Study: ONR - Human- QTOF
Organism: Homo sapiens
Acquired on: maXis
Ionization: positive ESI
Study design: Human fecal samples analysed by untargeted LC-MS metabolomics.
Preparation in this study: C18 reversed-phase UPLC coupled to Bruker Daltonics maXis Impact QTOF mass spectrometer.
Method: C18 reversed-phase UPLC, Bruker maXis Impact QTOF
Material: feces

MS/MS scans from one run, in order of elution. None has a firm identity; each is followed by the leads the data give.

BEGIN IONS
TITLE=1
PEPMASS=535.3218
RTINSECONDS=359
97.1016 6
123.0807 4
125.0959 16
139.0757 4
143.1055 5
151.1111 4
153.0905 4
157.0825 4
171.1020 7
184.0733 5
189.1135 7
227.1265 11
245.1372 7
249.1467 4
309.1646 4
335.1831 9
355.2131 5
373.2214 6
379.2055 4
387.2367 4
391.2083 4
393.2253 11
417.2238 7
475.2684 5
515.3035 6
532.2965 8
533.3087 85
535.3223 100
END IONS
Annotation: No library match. Candidate ion formulas, none certain: C25H47N2O10+, score 0.08. Low-mass fragments fit 97.1016 C7H13+.

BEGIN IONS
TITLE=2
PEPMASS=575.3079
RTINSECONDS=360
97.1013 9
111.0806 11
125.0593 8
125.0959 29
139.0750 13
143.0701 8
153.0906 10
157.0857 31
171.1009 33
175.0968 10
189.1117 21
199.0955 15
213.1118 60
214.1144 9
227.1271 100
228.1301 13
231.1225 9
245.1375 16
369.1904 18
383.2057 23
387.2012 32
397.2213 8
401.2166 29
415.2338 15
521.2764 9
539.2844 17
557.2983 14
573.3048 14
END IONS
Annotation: Main product ions: 227.1271 C12H19O4+, 213.1118 C11H17O4+, 171.1009 C9H15O3+. Best ion formula, uncertain: C28H47O12+.

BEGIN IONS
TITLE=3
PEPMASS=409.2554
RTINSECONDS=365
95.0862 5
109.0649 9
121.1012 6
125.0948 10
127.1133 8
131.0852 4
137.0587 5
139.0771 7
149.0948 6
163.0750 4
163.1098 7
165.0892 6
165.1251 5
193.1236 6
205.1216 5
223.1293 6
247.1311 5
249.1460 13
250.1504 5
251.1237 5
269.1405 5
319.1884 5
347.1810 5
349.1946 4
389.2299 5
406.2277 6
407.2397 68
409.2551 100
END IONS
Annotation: Best ion formula, uncertain: C21H38NaO6+. This scan alone may not settle the call.

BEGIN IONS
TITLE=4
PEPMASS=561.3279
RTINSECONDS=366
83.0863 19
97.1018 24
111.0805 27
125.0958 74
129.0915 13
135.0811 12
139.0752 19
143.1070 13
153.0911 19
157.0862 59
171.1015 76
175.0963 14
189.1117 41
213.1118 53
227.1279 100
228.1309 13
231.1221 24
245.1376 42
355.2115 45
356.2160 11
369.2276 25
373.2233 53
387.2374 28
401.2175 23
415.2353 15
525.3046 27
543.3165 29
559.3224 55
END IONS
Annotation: Fragment formulas: 227.1279 C12H19O4+, 171.1015 C9H15O3+, 157.0862 C8H13O3+. Best ion formula, uncertain: C28H49O11+.

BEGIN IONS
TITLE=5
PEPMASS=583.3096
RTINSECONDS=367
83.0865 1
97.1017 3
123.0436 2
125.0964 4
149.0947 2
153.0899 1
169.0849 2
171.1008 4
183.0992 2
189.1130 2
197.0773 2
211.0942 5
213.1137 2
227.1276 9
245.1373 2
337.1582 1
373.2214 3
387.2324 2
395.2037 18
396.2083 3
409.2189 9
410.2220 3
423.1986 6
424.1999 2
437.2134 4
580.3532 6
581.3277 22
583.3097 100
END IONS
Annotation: Composition C28H48NaO11+; not identified further. This scan alone may not settle the call.

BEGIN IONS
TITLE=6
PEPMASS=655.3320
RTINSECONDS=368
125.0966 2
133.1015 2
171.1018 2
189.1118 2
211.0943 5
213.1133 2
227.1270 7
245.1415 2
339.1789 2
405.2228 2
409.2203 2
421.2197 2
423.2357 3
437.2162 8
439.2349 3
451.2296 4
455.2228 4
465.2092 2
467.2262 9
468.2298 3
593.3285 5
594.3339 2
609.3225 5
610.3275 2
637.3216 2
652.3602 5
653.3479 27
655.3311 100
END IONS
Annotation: Peaks explained: 609.3225 C30H50NaO11+, 593.3285 C30H50NaO10+, 211.0943 C9H16NaO4+. Best ion formula, uncertain: C31H52NaO13+.

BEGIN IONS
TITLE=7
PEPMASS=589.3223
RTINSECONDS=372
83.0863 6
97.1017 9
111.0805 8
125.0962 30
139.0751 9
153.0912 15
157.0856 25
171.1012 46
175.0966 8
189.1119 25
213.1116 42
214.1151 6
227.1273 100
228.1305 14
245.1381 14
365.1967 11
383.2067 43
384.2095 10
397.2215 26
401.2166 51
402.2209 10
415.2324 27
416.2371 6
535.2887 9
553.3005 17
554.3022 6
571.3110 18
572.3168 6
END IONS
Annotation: Fragment formulas: 415.2324 C21H35O8+, 401.2166 C20H33O8+, 383.2067 C20H31O7+, 227.1273 C12H19O4+, 213.1116 C11H17O4+, 171.1012 C9H15O3+. Best ion formula, uncertain: C29H49O12+.

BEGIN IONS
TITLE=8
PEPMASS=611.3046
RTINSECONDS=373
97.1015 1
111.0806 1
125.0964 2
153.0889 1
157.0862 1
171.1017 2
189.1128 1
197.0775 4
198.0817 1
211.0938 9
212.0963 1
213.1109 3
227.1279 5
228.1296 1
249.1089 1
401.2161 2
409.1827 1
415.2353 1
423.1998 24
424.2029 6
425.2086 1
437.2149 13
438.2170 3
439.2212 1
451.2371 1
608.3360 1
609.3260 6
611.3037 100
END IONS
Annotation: Fragment formulas: 227.1279 C12H19O4+, 211.0938 C9H16NaO4+, 197.0775 C8H14NaO4+, 171.1017 C9H15O3+. Best ion formula, uncertain: C29H48NaO12+.

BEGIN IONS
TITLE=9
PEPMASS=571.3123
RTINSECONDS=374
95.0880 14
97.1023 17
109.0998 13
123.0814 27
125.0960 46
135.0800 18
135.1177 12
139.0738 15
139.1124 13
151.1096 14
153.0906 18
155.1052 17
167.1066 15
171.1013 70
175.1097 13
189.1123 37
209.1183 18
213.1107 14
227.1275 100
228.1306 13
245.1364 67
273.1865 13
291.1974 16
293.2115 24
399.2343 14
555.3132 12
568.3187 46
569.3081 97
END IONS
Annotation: Best ion formula, uncertain: C29H47O11+.

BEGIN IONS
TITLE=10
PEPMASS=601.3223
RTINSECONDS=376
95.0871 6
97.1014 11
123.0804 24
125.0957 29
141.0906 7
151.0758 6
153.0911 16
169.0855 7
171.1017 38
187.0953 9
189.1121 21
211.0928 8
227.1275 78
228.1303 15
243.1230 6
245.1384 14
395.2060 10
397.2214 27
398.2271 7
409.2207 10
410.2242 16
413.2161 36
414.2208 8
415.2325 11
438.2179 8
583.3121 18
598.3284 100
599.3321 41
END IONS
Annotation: Ion C30H49O12+, likely [M+H]+ of C30H48O12; structure open. This scan alone may not settle the call.

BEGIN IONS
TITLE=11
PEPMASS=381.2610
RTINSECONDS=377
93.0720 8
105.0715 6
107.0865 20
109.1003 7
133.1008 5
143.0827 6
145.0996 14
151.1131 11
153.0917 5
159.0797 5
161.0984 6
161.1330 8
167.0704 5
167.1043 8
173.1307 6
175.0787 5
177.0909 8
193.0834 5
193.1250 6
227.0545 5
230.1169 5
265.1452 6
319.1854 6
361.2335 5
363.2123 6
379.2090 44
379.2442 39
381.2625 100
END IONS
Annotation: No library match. No formula scored well. Low-mass fragments fit 161.1330 C12H17+, 133.1008 C10H13+, 107.0865 C8H11+.

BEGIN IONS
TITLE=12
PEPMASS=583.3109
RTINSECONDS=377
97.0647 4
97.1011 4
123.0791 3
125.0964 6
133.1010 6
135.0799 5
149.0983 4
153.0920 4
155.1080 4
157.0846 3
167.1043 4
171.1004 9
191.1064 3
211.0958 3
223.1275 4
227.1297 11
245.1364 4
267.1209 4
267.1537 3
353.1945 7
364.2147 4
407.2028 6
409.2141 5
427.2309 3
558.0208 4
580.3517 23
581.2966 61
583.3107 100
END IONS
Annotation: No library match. No formula scored well. Low-mass fragments fit 133.1010 C10H13+, 97.1011 C7H13+.

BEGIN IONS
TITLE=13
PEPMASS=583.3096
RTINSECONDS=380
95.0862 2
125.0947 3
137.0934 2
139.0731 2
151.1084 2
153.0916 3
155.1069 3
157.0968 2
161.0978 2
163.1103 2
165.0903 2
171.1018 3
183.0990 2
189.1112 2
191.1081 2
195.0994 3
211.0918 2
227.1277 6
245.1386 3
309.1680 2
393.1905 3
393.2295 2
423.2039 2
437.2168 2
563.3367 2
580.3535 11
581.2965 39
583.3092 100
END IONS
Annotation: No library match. No formula scored well. Low-mass fragments fit 95.0862 C7H11+.

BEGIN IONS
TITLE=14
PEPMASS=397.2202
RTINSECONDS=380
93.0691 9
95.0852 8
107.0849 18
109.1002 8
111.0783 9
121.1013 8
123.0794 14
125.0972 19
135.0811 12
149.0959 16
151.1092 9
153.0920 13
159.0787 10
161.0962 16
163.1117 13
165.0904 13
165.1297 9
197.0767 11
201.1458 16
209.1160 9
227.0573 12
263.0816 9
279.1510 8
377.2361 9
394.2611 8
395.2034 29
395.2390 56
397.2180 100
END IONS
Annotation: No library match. No formula scored well. Low-mass fragments fit 135.0811 C9H11O+, 121.1013 C9H13+, 95.0852 C7H11+.

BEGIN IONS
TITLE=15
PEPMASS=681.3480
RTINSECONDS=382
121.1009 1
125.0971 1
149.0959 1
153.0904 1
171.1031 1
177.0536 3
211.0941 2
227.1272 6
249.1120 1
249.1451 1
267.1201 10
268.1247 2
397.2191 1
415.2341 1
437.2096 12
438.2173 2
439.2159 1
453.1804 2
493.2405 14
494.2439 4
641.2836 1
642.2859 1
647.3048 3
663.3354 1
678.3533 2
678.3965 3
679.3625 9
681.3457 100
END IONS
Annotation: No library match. No formula scored well. Low-mass fragments fit 121.1009 C9H13+.

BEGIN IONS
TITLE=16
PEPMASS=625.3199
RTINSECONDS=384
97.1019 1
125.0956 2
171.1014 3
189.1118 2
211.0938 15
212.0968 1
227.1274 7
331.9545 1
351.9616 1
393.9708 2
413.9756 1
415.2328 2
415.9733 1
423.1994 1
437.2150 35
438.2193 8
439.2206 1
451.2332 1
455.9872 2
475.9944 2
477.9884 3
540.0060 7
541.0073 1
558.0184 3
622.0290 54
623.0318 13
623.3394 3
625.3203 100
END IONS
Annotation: Peaks explained: 227.1274 C12H19O4+, 211.0938 C9H16NaO4+, 171.1014 C9H15O3+. Composition C30H50NaO12+; not identified further.

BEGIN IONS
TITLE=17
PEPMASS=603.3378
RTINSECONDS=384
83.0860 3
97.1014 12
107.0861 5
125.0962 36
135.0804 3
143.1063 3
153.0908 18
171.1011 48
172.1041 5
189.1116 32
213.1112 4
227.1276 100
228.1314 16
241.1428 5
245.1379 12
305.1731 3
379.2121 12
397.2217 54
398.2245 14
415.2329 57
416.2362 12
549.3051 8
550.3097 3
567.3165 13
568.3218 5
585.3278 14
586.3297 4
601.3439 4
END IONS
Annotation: Peaks explained: 415.2329 C21H35O8+, 397.2217 C21H33O7+, 227.1276 C12H19O4+, 189.1116 C9H17O4+, 171.1011 C9H15O3+, 153.0908 C9H13O2+. Best ion formula, uncertain: C30H51O12+.

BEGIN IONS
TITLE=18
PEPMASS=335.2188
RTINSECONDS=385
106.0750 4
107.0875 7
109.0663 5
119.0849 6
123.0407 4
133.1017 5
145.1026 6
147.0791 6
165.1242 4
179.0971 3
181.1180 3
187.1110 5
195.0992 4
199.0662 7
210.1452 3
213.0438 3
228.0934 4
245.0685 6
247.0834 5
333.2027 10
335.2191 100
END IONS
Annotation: Composition C18H32NaO4+; not identified further. This scan alone may not settle the call.

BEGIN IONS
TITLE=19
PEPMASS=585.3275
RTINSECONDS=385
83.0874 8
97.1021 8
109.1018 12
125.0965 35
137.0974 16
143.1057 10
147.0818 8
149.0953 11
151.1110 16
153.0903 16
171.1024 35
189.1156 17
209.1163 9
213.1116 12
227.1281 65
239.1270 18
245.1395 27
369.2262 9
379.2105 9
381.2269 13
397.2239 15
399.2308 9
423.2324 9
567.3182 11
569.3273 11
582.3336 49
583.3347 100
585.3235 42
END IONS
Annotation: Composition C30H49O11+; not identified further. This ion alone may not settle the call.
